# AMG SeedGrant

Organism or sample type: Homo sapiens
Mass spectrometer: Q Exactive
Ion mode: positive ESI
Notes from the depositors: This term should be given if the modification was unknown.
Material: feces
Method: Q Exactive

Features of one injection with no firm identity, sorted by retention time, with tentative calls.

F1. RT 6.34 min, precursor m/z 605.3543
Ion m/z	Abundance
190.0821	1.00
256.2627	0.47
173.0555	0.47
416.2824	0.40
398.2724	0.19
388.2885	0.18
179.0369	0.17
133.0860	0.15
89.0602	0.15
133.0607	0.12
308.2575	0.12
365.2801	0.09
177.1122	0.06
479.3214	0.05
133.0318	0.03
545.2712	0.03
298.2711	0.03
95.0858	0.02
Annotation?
Low-mass fragments fit 173.0555 C6H9N2O4+, 133.0860 C6H13O3+, 89.0602 C4H9O2+. Often a marker: 133.0860 (polyethylene glycol unit); isomers are possible.

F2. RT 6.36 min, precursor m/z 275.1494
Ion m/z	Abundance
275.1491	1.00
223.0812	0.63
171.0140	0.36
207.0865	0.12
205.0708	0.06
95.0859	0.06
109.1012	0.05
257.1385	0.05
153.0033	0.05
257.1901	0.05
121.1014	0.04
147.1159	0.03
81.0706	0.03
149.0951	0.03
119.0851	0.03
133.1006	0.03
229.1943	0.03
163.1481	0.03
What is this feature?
Low-mass fragments fit 121.1014 C9H13+, 109.1012 C8H13+, 95.0859 C7H11+.

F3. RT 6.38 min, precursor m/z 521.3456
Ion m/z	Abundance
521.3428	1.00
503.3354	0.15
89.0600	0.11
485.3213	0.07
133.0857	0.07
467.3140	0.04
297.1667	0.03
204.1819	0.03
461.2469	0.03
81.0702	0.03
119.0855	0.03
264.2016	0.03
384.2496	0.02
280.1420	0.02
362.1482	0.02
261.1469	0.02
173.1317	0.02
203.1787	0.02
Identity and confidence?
Low-mass fragments fit 133.0857 C6H13O3+, 119.0855 C9H11+, 89.0600 C4H9O2+, 81.0702 C6H9+. Often a marker: 133.0857 (polyethylene glycol unit), 89.0600 (polyethylene glycol unit); isomers are possible.

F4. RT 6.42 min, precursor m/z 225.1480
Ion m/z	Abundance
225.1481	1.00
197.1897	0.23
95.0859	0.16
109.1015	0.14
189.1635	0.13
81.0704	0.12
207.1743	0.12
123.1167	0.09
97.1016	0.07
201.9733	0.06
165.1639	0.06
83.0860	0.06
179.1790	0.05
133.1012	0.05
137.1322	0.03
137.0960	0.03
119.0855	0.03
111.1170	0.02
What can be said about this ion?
Low-mass fragments fit 165.1639 C12H21+, 137.1322 C10H17+, 137.0960 C9H13O+, 133.1012 C10H13+, 123.1167 C9H15+, 119.0855 C9H11+, 111.1170 C8H15+, 109.1015 C8H13+, 97.1016 C7H13+, 95.0859 C7H11+, 83.0860 C6H11+, 81.0704 C6H9+.

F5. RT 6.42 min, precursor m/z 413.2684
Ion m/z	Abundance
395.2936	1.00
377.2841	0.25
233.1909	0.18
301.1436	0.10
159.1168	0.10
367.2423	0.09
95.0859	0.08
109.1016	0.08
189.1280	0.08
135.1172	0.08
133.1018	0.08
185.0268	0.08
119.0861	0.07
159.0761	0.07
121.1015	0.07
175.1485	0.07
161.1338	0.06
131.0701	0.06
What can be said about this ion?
Low-mass fragments fit 159.1168 C12H15+, 159.0761 C6H11N2O3+, 135.1172 C10H15+, 133.1018 C10H13+, 131.0701 C6H11O3+, 121.1015 C9H13+, 119.0861 C9H11+, 109.1016 C8H13+, 95.0859 C7H11+.

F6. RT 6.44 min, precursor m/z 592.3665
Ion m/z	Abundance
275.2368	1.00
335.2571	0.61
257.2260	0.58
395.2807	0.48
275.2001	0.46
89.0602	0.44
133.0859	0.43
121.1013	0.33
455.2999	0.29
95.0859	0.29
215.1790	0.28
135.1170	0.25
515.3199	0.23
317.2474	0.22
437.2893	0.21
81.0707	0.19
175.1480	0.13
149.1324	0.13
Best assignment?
Low-mass fragments fit 149.1324 C11H17+, 135.1170 C10H15+, 133.0859 C6H13O3+, 121.1013 C9H13+, 95.0859 C7H11+, 89.0602 C4H9O2+. Often a marker: 133.0859 (polyethylene glycol unit), 89.0602 (polyethylene glycol unit); isomers are possible.

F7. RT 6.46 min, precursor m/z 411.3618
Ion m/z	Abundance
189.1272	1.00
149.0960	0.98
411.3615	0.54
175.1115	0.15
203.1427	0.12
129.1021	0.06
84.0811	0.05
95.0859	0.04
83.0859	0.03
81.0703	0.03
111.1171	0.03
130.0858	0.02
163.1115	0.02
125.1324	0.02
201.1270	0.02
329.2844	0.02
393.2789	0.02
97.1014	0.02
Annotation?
Low-mass fragments fit 149.0960 C10H13O+, 129.1021 C6H13N2O+, 84.0811 C5H10N+.

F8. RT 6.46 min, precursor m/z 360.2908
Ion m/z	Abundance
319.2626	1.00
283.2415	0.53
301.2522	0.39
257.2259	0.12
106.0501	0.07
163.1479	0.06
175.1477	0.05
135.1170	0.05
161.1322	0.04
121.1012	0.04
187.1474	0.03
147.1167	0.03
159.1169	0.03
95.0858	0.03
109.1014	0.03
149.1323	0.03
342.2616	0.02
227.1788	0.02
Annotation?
Low-mass fragments fit 163.1479 C12H19+, 106.0501 C3H8NO3+.

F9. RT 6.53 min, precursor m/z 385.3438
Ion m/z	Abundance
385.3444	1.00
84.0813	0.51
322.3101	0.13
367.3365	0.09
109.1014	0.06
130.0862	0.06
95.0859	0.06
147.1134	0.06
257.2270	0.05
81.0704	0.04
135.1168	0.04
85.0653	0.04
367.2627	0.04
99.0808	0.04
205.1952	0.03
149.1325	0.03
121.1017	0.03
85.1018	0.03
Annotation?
Low-mass fragments fit 149.1325 C11H17+, 135.1168 C10H15+, 130.0862 C6H12NO2+, 121.1017 C9H13+, 109.1014 C8H13+, 99.0808 C6H11O+, 95.0859 C7H11+, 85.1018 C6H13+, 85.0653 C5H9O+, 84.0813 C5H10N+, 81.0704 C6H9+. Often a marker: 84.0813 (lysine or pipecolate immonium); isomers are possible. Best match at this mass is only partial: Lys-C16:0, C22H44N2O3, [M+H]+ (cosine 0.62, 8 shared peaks).

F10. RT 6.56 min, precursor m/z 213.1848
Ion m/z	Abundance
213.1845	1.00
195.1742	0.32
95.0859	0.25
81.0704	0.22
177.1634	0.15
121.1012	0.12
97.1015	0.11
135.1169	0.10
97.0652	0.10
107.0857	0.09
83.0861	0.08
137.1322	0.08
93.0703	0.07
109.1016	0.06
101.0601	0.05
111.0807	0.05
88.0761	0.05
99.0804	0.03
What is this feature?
Low-mass fragments fit 137.1322 C10H17+, 111.0807 C7H11O+, 109.1016 C8H13+, 101.0601 C5H9O2+, 99.0804 C6H11O+, 97.1015 C7H13+, 97.0652 C6H9O+, 95.0859 C7H11+, 83.0861 C6H11+, 81.0704 C6H9+.

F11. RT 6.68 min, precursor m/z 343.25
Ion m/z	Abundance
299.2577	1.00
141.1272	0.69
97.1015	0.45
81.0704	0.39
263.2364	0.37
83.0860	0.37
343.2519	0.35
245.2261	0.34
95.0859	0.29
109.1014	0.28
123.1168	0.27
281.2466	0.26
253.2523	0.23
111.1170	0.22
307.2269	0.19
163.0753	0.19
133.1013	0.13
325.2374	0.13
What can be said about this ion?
Low-mass fragments fit 141.1272 C9H17O+, 133.1013 C10H13+, 123.1168 C9H15+, 111.1170 C8H15+, 109.1014 C8H13+, 97.1015 C7H13+, 95.0859 C7H11+, 83.0860 C6H11+, 81.0704 C6H9+.

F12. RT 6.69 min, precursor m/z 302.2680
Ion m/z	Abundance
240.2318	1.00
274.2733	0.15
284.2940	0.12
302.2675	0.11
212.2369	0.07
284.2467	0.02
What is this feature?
Unassigned.

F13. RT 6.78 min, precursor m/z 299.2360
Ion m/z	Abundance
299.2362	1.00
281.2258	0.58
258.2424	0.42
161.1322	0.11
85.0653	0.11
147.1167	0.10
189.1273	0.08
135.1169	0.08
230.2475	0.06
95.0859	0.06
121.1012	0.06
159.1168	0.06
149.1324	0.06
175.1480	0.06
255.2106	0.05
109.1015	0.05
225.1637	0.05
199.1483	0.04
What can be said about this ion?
Low-mass fragments fit 161.1322 C12H17+, 159.1168 C12H15+, 149.1324 C11H17+, 147.1167 C11H15+, 135.1169 C10H15+, 121.1012 C9H13+, 109.1015 C8H13+, 95.0859 C7H11+, 85.0653 C5H9O+.

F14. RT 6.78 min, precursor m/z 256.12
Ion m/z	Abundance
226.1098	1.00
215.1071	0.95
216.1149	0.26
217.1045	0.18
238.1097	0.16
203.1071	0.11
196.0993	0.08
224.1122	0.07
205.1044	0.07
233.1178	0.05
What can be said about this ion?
Not annotated.

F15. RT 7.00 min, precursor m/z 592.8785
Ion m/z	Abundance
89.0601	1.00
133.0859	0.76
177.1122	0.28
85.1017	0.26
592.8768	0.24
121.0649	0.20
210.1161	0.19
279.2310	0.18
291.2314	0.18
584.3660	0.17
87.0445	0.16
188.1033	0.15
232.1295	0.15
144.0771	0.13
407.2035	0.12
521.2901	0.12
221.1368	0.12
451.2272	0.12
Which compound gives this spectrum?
Low-mass fragments fit 133.0859 C6H13O3+, 121.0649 C8H9O+, 89.0601 C4H9O2+, 87.0445 C4H7O2+, 85.1017 C6H13+. Often a marker: 133.0859 (polyethylene glycol unit), 89.0601 (polyethylene glycol unit); isomers are possible.

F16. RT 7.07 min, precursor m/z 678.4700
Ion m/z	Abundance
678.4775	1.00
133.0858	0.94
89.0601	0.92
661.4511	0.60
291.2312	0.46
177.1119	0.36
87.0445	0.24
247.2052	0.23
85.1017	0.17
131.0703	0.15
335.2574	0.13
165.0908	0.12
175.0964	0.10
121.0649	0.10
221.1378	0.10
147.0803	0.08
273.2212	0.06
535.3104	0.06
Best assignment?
Low-mass fragments fit 133.0858 C6H13O3+, 131.0703 C6H11O3+, 121.0649 C8H9O+, 89.0601 C4H9O2+, 87.0445 C4H7O2+, 85.1017 C6H13+. Often a marker: 133.0858 (polyethylene glycol unit), 89.0601 (polyethylene glycol unit); isomers are possible.

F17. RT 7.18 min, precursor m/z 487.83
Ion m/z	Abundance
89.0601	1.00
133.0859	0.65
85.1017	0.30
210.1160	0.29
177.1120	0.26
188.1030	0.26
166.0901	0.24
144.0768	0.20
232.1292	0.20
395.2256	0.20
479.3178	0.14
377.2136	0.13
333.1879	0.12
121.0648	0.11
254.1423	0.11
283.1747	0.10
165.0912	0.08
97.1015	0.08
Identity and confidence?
Low-mass fragments fit 144.0768 C5H10N3O2+, 133.0859 C6H13O3+, 121.0648 C8H9O+, 97.1015 C7H13+, 89.0601 C4H9O2+, 85.1017 C6H13+. Often a marker: 133.0859 (polyethylene glycol unit), 89.0601 (polyethylene glycol unit); isomers are possible.

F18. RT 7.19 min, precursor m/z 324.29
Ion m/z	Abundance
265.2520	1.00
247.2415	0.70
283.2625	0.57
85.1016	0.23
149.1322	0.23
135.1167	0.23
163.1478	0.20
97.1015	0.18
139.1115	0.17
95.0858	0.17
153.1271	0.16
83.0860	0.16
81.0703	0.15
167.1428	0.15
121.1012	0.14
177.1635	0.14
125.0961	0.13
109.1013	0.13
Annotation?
Low-mass fragments fit 163.1478 C12H19+, 149.1322 C11H17+, 139.1115 C9H15O+, 135.1167 C10H15+, 125.0961 C8H13O+, 121.1012 C9H13+, 109.1013 C8H13+, 97.1015 C7H13+, 95.0858 C7H11+, 85.1016 C6H13+, 83.0860 C6H11+, 81.0703 C6H9+.

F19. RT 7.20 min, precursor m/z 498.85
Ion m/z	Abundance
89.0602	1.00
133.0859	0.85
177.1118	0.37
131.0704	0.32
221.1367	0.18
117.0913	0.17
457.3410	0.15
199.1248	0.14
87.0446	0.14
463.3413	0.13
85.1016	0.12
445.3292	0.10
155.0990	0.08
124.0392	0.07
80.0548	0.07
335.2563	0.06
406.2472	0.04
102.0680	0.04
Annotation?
Low-mass fragments fit 133.0859 C6H13O3+, 131.0704 C6H11O3+, 124.0392 C6H6NO2+, 117.0913 C6H13O2+, 89.0602 C4H9O2+, 87.0446 C4H7O2+, 85.1016 C6H13+. Often a marker: 133.0859 (polyethylene glycol unit), 89.0602 (polyethylene glycol unit); isomers are possible.

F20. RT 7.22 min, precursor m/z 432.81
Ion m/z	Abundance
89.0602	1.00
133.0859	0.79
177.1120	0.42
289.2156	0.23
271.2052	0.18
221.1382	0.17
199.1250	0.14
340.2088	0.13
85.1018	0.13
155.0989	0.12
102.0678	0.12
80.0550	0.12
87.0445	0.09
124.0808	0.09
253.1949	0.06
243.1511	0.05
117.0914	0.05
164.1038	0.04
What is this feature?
Low-mass fragments fit 133.0859 C6H13O3+, 89.0602 C4H9O2+, 87.0445 C4H7O2+, 85.1018 C6H13+. Often a marker: 133.0859 (polyethylene glycol unit), 89.0602 (polyethylene glycol unit); isomers are possible.

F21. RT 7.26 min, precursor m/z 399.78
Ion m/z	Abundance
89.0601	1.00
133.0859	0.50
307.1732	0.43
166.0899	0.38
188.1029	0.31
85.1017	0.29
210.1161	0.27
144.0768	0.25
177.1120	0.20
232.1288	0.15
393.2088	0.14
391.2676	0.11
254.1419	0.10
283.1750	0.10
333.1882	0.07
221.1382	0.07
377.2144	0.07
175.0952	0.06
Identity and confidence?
Low-mass fragments fit 144.0768 C5H10N3O2+, 133.0859 C6H13O3+, 89.0601 C4H9O2+, 85.1017 C6H13+. Often a marker: 133.0859 (polyethylene glycol unit), 89.0601 (polyethylene glycol unit); isomers are possible.

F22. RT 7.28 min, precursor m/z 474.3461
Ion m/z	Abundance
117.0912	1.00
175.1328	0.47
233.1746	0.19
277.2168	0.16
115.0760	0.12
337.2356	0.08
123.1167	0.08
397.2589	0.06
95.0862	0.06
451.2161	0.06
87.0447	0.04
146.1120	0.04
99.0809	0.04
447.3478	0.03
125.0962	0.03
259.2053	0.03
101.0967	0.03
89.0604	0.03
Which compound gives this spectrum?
Low-mass fragments fit 123.1167 C9H15+, 117.0912 C6H13O2+, 115.0760 C6H11O2+, 95.0862 C7H11+.

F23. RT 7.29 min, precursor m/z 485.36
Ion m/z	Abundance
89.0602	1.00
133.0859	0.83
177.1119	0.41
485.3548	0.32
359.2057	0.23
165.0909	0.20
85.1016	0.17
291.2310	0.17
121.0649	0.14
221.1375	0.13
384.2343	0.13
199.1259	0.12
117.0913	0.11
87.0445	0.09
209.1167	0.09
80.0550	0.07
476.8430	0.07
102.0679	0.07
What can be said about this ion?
Low-mass fragments fit 133.0859 C6H13O3+, 121.0649 C8H9O+, 117.0913 C6H13O2+, 89.0602 C4H9O2+, 87.0445 C4H7O2+, 85.1016 C6H13+. Often a marker: 133.0859 (polyethylene glycol unit), 89.0602 (polyethylene glycol unit); isomers are possible.

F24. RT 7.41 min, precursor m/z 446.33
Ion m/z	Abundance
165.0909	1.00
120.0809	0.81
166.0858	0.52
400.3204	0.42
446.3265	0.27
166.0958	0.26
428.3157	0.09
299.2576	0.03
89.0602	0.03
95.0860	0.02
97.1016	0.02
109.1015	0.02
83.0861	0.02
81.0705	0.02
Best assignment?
Low-mass fragments fit 120.0809 C8H10N+. Often a marker: 120.0809 (phenylalanine immonium); isomers are possible.

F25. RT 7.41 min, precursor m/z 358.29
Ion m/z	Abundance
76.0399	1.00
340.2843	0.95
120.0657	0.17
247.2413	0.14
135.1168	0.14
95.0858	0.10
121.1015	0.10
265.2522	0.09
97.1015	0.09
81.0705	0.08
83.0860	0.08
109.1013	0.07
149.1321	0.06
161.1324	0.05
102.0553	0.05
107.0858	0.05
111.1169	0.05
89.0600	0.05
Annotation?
Low-mass fragments fit 149.1321 C11H17+, 135.1168 C10H15+, 121.1015 C9H13+, 120.0657 C4H10NO3+, 109.1013 C8H13+, 97.1015 C7H13+, 95.0858 C7H11+, 83.0860 C6H11+, 81.0705 C6H9+, 76.0399 C2H6NO2+.
